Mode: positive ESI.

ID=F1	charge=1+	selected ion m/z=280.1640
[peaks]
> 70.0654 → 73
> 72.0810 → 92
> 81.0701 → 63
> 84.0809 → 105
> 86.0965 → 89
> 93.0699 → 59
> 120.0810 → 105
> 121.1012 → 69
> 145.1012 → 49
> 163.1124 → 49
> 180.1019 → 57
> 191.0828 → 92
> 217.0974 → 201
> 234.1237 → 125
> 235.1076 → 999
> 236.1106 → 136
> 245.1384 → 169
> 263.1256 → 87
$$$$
Ion formula probably C14H22N3O3+. Estimated probability 0.66. It comes off at 149 s.
Assigned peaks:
- 70.0654 = C4H8N+
- 72.0810 = C4H10N+
- 81.0701 = C6H9+ (C8H13N3O3 lost)
- 84.0809 = C5H10N+ (C9H12N2O3 lost)
- 86.0965 = C5H12N+ (C9H10N2O3 lost)
- 93.0699 = C7H9+ (C7H13N3O3 lost)
- 120.0810 = C8H10N+ (C6H12N2O3 lost)
- 145.1012 = C11H13+ (C3H9N3O3 lost)
- 163.1124 = C11H15O+ (C3H7N3O2 lost)
- 180.1019 = C10H14NO2+ (C4H8N2O lost)
- 217.0974 = C12H13N2O2+ (C2H9NO lost)
- 234.1237 = C12H16N3O2+ (C2H6O lost)
- 235.1076 = C12H15N2O3+ (C2H7N lost)

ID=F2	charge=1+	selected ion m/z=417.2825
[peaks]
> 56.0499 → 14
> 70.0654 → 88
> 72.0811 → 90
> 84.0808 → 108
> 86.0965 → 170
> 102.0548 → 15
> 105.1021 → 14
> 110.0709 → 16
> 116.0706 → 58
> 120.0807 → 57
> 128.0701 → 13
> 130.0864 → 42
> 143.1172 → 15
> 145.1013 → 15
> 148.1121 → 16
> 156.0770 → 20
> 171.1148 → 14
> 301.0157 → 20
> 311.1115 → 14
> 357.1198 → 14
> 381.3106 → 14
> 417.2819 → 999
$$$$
Low-mass fragments fit 148.1121 C10H14N+, 145.1013 C11H13+, 130.0864 C6H12NO2+, 120.0807 C8H10N+, 116.0706 C5H10NO2+, 110.0709 C5H8N3+, 105.1021 C4H13N2O+, 102.0548 C4H8NO2+, 86.0965 C5H12N+, 84.0808 C5H10N+, 72.0811 C4H10N+, 70.0654 C4H8N+, 56.0499 C3H6N+. Commonly read as 120.0807 (phenylalanine immonium), 86.0965 (leucine or isoleucine immonium), 84.0808 (lysine or pipecolate immonium), though other structures fit. It comes off at 149 s.

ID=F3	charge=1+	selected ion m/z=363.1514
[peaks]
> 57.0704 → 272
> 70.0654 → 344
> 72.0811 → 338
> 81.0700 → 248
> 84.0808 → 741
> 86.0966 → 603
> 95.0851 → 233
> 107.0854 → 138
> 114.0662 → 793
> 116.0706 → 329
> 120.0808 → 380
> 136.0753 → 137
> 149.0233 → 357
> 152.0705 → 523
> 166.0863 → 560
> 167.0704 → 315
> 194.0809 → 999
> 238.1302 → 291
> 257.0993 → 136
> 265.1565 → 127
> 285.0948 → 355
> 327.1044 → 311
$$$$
Ion formula probably C16H24N2NaO6+. This ion alone may not settle the call. Estimated probability 0.52. It comes off at 150 s.
Assigned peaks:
- 57.0704 = C4H9+
- 70.0654 = C4H8N+
- 72.0811 = C4H10N+
- 81.0700 = C6H9+
- 84.0808 = C5H10N+
- 86.0966 = C5H12N+
- 95.0851 = C7H11+
- 107.0854 = C8H11+
- 116.0706 = C5H10NO2+
- 120.0808 = C8H10N+
- 136.0753 = C8H10NO+
- 149.0233 = C8H5O3+
- 152.0705 = C8H10NO2+
- 166.0863 = C9H12NO2+ (C7H12NNaO4 lost)
- 167.0704 = C9H11O3+ (C7H13N2NaO3 lost)
- 194.0809 = C10H12NO3+ (C6H12NNaO3 lost)
- 238.1302 = C12H18N2O3+•
- 257.0993 = C10H18NaO6+ (C6H6N2 lost)

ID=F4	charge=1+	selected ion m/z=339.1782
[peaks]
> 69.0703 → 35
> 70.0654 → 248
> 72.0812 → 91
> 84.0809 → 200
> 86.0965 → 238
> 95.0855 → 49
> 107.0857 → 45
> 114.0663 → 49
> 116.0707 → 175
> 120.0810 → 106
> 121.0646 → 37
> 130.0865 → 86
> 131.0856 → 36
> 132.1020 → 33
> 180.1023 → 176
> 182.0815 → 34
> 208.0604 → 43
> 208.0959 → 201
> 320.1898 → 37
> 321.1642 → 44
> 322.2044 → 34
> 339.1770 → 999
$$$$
Low-mass fragments fit 132.1020 C6H14NO2+, 131.0856 C10H11+, 130.0865 C6H12NO2+, 120.0810 C8H10N+, 116.0707 C5H10NO2+, 107.0857 C8H11+, 95.0855 C7H11+, 86.0965 C5H12N+, 84.0809 C5H10N+, 72.0812 C4H10N+, 70.0654 C4H8N+, 69.0703 C5H9+. Commonly read as 120.0810 (phenylalanine immonium), 86.0965 (leucine or isoleucine immonium), 84.0809 (lysine or pipecolate immonium), though other structures fit. It comes off at 150 s.

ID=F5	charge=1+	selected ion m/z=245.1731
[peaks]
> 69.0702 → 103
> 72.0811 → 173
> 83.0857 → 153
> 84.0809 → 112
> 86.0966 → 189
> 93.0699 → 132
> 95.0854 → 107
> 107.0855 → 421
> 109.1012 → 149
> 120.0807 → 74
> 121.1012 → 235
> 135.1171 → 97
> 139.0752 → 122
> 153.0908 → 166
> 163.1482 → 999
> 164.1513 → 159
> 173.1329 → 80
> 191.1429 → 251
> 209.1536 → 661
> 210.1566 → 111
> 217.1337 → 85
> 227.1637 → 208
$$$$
Mass differences fit H2O to 227.1637. Low-mass fragments fit 120.0807 C8H10N+, 109.1012 C8H13+, 95.0854 C7H11+, 86.0966 C5H12N+, 84.0809 C5H10N+, 83.0857 C6H11+, 72.0811 C4H10N+, 69.0702 C5H9+. Commonly read as 86.0966 (leucine or isoleucine immonium), though other structures fit. It comes off at 150 s.

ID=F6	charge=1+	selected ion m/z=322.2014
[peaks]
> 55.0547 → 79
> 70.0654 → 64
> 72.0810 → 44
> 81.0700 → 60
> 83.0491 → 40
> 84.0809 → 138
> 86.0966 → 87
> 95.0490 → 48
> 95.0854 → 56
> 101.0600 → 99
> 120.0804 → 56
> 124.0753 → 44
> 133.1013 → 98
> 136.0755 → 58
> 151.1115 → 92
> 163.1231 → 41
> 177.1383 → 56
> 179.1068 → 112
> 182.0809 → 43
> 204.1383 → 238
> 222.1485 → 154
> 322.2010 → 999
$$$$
Ion formula probably C18H28NO4+. Estimated probability 0.69. It comes off at 151 s.
Assigned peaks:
- 55.0547 = C4H7+
- 70.0654 = C4H8N+
- 72.0810 = C4H10N+
- 81.0700 = C6H9+
- 83.0491 = C5H7O+
- 84.0809 = C5H10N+
- 86.0966 = C5H12N+
- 95.0490 = C6H7O+
- 95.0854 = C7H11+
- 101.0600 = C5H9O2+
- 120.0804 = C8H10N+
- 124.0753 = C7H10NO+ (C11H18O3 lost)
- 133.1013 = C10H13+ (C8H15NO4 lost)
- 136.0755 = C8H10NO+ (C10H18O3 lost)
- 151.1115 = C10H15O+ (C8H13NO3 lost)
- 179.1068 = C11H15O2+ (C7H13NO2 lost)
- 182.0809 = C9H12NO3+ (C9H16O lost)
- 204.1383 = C13H18NO+ (C5H10O3 lost)
- 222.1485 = C13H20NO2+ (C5H8O2 lost)
- 322.2010 = precursor

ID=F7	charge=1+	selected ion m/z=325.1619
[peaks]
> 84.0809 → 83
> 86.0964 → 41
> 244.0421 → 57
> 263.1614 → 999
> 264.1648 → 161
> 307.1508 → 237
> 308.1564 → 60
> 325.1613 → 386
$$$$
Ion formula probably C15H26NaO6+. This ion alone may not settle the call. Estimated probability 0.89. It comes off at 152 s.
Assigned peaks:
- 263.1614 = C14H24NaO3+ (CH2O3 lost)
- 307.1508 = C15H24NaO5+ (H2O lost)
- 325.1613 = precursor

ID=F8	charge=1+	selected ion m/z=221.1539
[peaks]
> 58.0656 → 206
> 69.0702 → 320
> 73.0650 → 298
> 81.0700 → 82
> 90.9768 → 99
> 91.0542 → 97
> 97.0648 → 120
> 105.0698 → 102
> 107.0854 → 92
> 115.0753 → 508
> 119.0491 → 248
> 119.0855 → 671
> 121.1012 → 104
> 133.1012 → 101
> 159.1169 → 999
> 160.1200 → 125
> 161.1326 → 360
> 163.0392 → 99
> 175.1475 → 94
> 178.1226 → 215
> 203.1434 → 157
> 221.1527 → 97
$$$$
Ion C14H21O2+, likely [M+H]+ of C14H20O2; structure open. Estimated probability 0.89. It comes off at 153 s.
Assigned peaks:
- 69.0702 = C5H9+ (C9H12O2 lost)
- 73.0650 = C4H9O+ (C10H12O lost)
- 81.0700 = C6H9+ (C8H12O2 lost)
- 91.0542 = C7H7+ (C7H14O2 lost)
- 97.0648 = C6H9O+ (C8H12O lost)
- 105.0698 = C8H9+ (C6H12O2 lost)
- 107.0854 = C8H11+ (C6H10O2 lost)
- 115.0753 = C6H11O2+ (C8H10 lost)
- 119.0491 = C8H7O+ (C6H14O lost)
- 119.0855 = C9H11+ (C5H10O2 lost)
- 133.1012 = C10H13+ (C4H8O2 lost)
- 159.1169 = C12H15+ (C2H6O2 lost)
- 161.1326 = C12H17+ (C2H4O2 lost)
- 175.1475 = C13H19+ (CH2O2 lost)
- 203.1434 = C14H19O+ (H2O lost)
- 221.1527 = precursor

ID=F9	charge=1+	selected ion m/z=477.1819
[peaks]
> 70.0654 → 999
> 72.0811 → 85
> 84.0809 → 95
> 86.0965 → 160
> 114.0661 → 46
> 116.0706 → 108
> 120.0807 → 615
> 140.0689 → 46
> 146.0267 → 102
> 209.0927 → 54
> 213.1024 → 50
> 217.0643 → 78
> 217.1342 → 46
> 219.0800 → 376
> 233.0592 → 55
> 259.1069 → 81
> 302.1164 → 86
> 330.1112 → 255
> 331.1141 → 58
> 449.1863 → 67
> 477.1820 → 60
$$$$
Low-mass fragments fit 120.0807 C8H10N+, 116.0706 C5H10NO2+, 86.0965 C5H12N+, 84.0809 C5H10N+, 72.0811 C4H10N+, 70.0654 C4H8N+. Commonly read as 120.0807 (phenylalanine immonium), 86.0965 (leucine or isoleucine immonium), 70.0654 (proline immonium), though other structures fit. It comes off at 153 s.

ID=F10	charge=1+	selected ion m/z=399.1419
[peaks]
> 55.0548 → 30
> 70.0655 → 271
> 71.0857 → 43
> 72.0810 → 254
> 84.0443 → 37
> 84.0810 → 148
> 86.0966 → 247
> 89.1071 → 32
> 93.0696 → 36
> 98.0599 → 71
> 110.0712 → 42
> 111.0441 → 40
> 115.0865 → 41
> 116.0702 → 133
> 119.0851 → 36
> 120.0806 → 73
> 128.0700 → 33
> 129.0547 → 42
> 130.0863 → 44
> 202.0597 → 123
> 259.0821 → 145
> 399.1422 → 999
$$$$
Low-mass fragments fit 130.0863 C6H12NO2+, 129.0547 C6H9O3+, 120.0806 C8H10N+, 119.0851 C9H11+, 116.0702 C5H10NO2+, 115.0865 C5H11N2O+, 111.0441 C6H7O2+, 110.0712 C5H8N3+, 93.0696 C7H9+, 89.1071 C4H13N2+, 86.0966 C5H12N+, 84.0810 C5H10N+, 84.0443 C4H6NO+, 72.0810 C4H10N+, 71.0857 C5H11+, 70.0655 C4H8N+, 55.0548 C4H7+. Commonly read as 120.0806 (phenylalanine immonium), 110.0712 (histidine immonium), 86.0966 (leucine or isoleucine immonium), though other structures fit. It comes off at 154 s.

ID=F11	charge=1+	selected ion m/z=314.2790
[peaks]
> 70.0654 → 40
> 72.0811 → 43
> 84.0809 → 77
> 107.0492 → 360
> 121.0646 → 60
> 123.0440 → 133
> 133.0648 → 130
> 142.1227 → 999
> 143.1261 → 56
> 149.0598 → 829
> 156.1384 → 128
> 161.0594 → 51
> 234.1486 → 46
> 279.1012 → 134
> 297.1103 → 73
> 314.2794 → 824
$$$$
Low-mass fragments fit 156.1384 C9H18NO+, 142.1227 C8H16NO+, 107.0492 C7H7O+, 84.0809 C5H10N+. Candidate ion formulas, none certain: C17H36N3O2+ (score 0.48, explains 81%). It comes off at 154 s.

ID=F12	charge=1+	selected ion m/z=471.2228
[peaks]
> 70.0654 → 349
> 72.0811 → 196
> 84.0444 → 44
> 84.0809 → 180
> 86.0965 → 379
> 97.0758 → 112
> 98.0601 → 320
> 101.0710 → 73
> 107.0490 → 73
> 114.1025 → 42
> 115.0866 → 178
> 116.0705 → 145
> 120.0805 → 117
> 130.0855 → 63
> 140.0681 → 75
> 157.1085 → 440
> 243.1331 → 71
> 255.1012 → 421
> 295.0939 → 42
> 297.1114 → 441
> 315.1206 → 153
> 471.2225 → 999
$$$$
Low-mass fragments fit 120.0805 C8H10N+, 116.0705 C5H10NO2+, 115.0866 C5H11N2O+, 114.1025 C5H12N3+, 101.0710 C4H9N2O+, 98.0601 C5H8NO+, 97.0758 C5H9N2+, 86.0965 C5H12N+, 84.0809 C5H10N+, 84.0444 C4H6NO+, 72.0811 C4H10N+, 70.0654 C4H8N+. Commonly read as 120.0805 (phenylalanine immonium), 86.0965 (leucine or isoleucine immonium), 84.0809 (lysine or pipecolate immonium), though other structures fit. Candidate ion formulas, none certain: C24H31N4O6+ (score 0.09, explains 97%). It comes off at 154 s.

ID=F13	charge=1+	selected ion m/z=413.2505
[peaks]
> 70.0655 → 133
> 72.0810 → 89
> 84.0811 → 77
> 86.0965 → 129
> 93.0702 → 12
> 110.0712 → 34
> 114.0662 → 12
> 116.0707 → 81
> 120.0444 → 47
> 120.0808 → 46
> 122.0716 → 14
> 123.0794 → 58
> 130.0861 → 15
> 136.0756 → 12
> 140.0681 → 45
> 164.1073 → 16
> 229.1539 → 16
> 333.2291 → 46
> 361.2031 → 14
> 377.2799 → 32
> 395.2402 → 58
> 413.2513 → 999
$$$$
Mass differences fit H2O to 395.2402. Low-mass fragments fit 164.1073 C10H14NO+, 120.0808 C8H10N+, 116.0707 C5H10NO2+, 114.0662 C4H8N3O+, 110.0712 C5H8N3+, 93.0702 C7H9+, 86.0965 C5H12N+, 84.0811 C5H10N+, 72.0810 C4H10N+, 70.0655 C4H8N+. Commonly read as 120.0808 (phenylalanine immonium), 110.0712 (histidine immonium), 86.0965 (leucine or isoleucine immonium), though other structures fit. Candidate ion formulas, none certain: C18H33N6O5+ (score 0.23, explains 88%). It comes off at 154 s.

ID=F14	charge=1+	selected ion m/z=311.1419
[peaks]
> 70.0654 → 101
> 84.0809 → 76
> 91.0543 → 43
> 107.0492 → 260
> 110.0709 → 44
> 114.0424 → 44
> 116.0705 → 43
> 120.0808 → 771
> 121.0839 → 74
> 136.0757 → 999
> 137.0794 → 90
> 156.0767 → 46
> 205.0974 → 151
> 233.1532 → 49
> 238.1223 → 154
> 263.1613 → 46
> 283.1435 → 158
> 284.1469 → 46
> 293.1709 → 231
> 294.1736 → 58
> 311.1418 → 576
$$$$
Low-mass fragments fit 136.0757 C8H10NO+, 120.0808 C8H10N+, 107.0492 C7H7O+, 84.0809 C5H10N+, 70.0654 C4H8N+. Commonly read as 136.0757 (tyrosine immonium), 120.0808 (phenylalanine immonium), though other structures fit. Candidate ion formulas, none certain: C15H23N2O3S+ (score 0.23, explains 59%). It comes off at 155 s.

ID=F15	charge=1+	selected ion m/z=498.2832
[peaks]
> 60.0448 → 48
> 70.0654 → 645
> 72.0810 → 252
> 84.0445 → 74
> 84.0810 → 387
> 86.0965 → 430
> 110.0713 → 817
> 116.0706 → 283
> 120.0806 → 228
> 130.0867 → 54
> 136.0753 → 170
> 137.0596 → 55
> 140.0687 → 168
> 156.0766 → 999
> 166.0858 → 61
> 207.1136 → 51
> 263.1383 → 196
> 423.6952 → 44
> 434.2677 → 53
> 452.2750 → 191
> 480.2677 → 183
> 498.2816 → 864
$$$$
Low-mass fragments fit 156.0766 C6H10N3O2+, 130.0867 C6H12NO2+, 120.0806 C8H10N+, 116.0706 C5H10NO2+, 110.0713 C5H8N3+, 86.0965 C5H12N+, 84.0810 C5H10N+, 84.0445 C4H6NO+, 72.0810 C4H10N+, 70.0654 C4H8N+. Commonly read as 120.0806 (phenylalanine immonium), 110.0713 (histidine immonium), 86.0965 (leucine or isoleucine immonium), though other structures fit. Candidate ion formulas, none certain: C24H40N3O8+ (score 0.15, explains 89%). It comes off at 155 s.

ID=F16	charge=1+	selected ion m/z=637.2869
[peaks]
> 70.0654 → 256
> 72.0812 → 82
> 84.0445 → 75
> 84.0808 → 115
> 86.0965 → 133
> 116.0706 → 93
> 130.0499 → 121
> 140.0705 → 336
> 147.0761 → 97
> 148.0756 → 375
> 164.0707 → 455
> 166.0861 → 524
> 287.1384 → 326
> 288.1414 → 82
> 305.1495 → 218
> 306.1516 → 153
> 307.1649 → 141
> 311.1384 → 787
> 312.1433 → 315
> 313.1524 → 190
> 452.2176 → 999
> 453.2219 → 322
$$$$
Ion formula probably C33H41N4O9+. Estimated probability 0.74. It comes off at 156 s.
Assigned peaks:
- 70.0654 = C4H8N+
- 72.0812 = C4H10N+
- 84.0445 = C4H6NO+
- 84.0808 = C5H10N+
- 86.0965 = C5H12N+
- 116.0706 = C5H10NO2+
- 130.0499 = C5H8NO3+
- 140.0705 = C7H10NO2+
- 147.0761 = C5H11N2O3+
- 148.0756 = C9H10NO+
- 164.0707 = C9H10NO2+
- 166.0861 = C9H12NO2+
- 287.1384 = C16H19N2O3+
- 305.1495 = C16H21N2O4+
- 307.1649 = C16H23N2O4+
- 311.1384 = C18H19N2O3+
- 313.1524 = C15H23NO6+•
- 452.2176 = C25H30N3O5+ (C8H11NO4 lost)

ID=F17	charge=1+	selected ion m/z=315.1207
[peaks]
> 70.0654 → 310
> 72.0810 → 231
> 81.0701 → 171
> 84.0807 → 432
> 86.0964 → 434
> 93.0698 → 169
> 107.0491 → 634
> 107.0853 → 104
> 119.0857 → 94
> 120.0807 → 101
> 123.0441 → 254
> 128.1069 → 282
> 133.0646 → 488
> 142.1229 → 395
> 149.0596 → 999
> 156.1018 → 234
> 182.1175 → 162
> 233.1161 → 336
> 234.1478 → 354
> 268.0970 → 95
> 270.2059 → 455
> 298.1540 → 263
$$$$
Low-mass fragments fit 142.1229 C8H16NO+, 123.0441 C7H7O2+, 120.0807 C8H10N+, 119.0857 C9H11+, 107.0853 C8H11+, 107.0491 C7H7O+, 93.0698 C7H9+, 86.0964 C5H12N+, 84.0807 C5H10N+, 81.0701 C6H9+, 72.0810 C4H10N+, 70.0654 C4H8N+. Commonly read as 86.0964 (leucine or isoleucine immonium), 84.0807 (lysine or pipecolate immonium), 70.0654 (proline immonium), though other structures fit. It comes off at 156 s.

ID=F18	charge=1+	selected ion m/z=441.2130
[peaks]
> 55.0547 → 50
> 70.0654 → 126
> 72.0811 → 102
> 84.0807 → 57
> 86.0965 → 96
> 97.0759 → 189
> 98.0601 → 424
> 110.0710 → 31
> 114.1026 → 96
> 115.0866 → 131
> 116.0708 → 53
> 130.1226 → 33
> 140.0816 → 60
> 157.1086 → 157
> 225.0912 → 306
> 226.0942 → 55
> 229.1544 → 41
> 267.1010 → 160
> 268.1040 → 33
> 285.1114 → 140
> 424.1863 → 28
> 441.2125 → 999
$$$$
Ion C23H29N4O5+, likely [M+H]+ of C23H28N4O5; structure open. Estimated probability 0.77. It comes off at 157 s.
Possible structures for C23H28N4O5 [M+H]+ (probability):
- N=C(N)NCCCCNC(=O)C1c2cc(CCC(=O)O)ccc2OC1c1ccc(O)cc1 (in silico), p=0.13
- N=C(N)NCCCCNC(=O)C1C(c2ccc(O)cc2)C(C(=O)O)C1c1ccc(O)cc1 (in silico), p=0.03
- not listed, p=0.84
Assigned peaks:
- 55.0547 = C4H7+
- 70.0654 = C4H8N+
- 72.0811 = C4H10N+
- 84.0807 = C5H10N+
- 86.0965 = C5H12N+
- 97.0759 = C5H9N2+
- 98.0601 = C5H8NO+
- 110.0710 = C5H8N3+
- 114.1026 = C5H12N3+
- 115.0866 = C5H11N2O+
- 116.0708 = C5H10NO2+
- 130.1226 = C7H16NO+
- 140.0816 = C6H10N3O+
- 157.1086 = C6H13N4O+
- 225.0912 = C15H13O2+
- 229.1544 = C11H21N2O3+
- 267.1010 = C17H15O3+ (C6H14N4O2 lost)
- 285.1114 = C17H17O4+ (C6H12N4O lost)
- 424.1863 = C23H26N3O5+ (NH3 lost)
- 441.2125 = precursor

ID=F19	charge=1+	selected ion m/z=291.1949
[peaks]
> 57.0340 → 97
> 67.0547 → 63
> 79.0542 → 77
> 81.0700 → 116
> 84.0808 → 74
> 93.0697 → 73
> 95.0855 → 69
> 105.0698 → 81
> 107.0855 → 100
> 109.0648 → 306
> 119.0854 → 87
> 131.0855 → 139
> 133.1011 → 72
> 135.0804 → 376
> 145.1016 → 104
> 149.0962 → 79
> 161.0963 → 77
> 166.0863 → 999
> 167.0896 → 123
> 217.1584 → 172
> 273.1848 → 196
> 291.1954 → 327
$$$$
Ion formula C18H27O3+; adduct and structure open. Estimated probability 1.00. It comes off at 157 s.
Assigned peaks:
- 57.0340 = C3H5O+
- 67.0547 = C5H7+
- 79.0542 = C6H7+
- 81.0700 = C6H9+
- 93.0697 = C7H9+ (C11H18O3 lost)
- 95.0855 = C7H11+ (C11H16O3 lost)
- 105.0698 = C8H9+ (C10H18O3 lost)
- 107.0855 = C8H11+ (C10H16O3 lost)
- 109.0648 = C7H9O+ (C11H18O2 lost)
- 119.0854 = C9H11+ (C9H16O3 lost)
- 131.0855 = C10H11+ (C8H16O3 lost)
- 133.1011 = C10H13+ (C8H14O3 lost)
- 135.0804 = C9H11O+ (C9H16O2 lost)
- 145.1016 = C11H13+ (C7H14O3 lost)
- 149.0962 = C10H13O+ (C8H14O2 lost)
- 161.0963 = C11H13O+ (C7H14O2 lost)
- 217.1584 = C15H21O+ (C3H6O2 lost)
- 273.1848 = C18H25O2+ (H2O lost)
- 291.1954 = precursor

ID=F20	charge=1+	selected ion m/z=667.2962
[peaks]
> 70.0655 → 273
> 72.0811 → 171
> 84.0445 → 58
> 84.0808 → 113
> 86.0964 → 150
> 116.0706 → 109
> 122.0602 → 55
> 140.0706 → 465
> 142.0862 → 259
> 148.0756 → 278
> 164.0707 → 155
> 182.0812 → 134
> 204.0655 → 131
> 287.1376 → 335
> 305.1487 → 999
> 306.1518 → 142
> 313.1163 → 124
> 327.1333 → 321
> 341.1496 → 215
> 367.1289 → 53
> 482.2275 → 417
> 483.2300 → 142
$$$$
Ion C34H43N4O10+, likely [M+H]+ of C34H42N4O10; structure open. Estimated probability 0.77. It comes off at 157 s.
Assigned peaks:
- 70.0655 = C4H8N+
- 72.0811 = C4H10N+
- 84.0445 = C4H6NO+
- 84.0808 = C5H10N+
- 86.0964 = C5H12N+
- 116.0706 = C5H10NO2+
- 122.0602 = C7H8NO+
- 140.0706 = C7H10NO2+
- 142.0862 = C7H12NO2+
- 148.0756 = C9H10NO+
- 164.0707 = C9H10NO2+
- 182.0812 = C9H12NO3+
- 204.0655 = C11H10NO3+
- 287.1376 = C16H19N2O3+
- 305.1487 = C16H21N2O4+
- 313.1163 = C14H19NO7+•
- 327.1333 = C18H19N2O4+
- 341.1496 = C19H21N2O4+
- 367.1289 = C20H19N2O5+
- 482.2275 = C26H32N3O6+ (C8H11NO4 lost)

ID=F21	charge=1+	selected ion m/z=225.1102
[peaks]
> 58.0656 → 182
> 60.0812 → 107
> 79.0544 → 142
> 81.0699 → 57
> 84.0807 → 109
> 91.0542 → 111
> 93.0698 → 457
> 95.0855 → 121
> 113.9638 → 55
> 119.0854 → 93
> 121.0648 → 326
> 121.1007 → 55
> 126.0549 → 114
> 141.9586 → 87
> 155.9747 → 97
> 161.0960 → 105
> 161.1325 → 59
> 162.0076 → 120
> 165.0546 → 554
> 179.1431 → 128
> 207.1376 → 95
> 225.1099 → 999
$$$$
Low-mass fragments fit 121.0648 C8H9O+, 119.0854 C9H11+, 95.0855 C7H11+, 93.0698 C7H9+, 91.0542 C7H7+, 84.0807 C5H10N+, 81.0699 C6H9+, 60.0812 C3H10N+, 58.0656 C3H8N+. Commonly read as 91.0542 (benzyl or tropylium), 84.0807 (lysine or pipecolate immonium), though other structures fit. It comes off at 157 s.

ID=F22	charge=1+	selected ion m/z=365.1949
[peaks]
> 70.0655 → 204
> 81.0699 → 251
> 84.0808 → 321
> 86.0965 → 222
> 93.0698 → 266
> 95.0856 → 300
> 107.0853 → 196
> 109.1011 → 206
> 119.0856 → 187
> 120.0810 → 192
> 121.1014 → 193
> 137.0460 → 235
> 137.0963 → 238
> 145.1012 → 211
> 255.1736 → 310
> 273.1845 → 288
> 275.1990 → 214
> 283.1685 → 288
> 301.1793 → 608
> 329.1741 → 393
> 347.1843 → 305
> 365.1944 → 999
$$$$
Mass differences fit H2O to 347.1843, 2 H2O to 329.1741, CH2O2 + H2O to 301.1793. Low-mass fragments fit 145.1012 C11H13+, 137.0963 C9H13O+, 120.0810 C8H10N+, 119.0856 C9H11+, 109.1011 C8H13+, 107.0853 C8H11+, 95.0856 C7H11+, 93.0698 C7H9+, 86.0965 C5H12N+, 84.0808 C5H10N+, 81.0699 C6H9+, 70.0655 C4H8N+. Commonly read as 120.0810 (phenylalanine immonium), 86.0965 (leucine or isoleucine immonium), 84.0808 (lysine or pipecolate immonium), though other structures fit. It comes off at 158 s.

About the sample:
Source: Mus musculus
MS platform: Q Exactive
Study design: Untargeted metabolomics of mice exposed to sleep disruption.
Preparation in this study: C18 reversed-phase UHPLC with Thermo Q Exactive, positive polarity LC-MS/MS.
Strain: C57BL/6N
Treatment: sleep disruption (group not specified)
Method: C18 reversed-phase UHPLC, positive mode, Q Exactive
Dataset: ONR MouseStudy
Repository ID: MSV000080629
